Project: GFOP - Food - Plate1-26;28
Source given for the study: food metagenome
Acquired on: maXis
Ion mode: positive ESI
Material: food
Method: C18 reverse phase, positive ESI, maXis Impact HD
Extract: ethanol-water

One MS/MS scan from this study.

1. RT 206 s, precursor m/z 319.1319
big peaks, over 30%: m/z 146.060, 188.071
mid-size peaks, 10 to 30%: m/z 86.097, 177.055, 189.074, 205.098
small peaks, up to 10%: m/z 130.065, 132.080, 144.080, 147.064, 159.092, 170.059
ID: Ion C13H23N2O5S+, likely [M+H]+ of C13H22N2O5S; structure open. A better scan would help confirm this.
Candidates for C13H22N2O5S [M+H]+, with the chance of each: C=CCSCC(NC(=O)CCC(N)C(=O)OCC)C(=O)O (in silico) (15%) | C=CCSCC(NC(=O)CCC(N)C(=O)O)C(=O)OCC (in silico) (3%) | something else (82%)
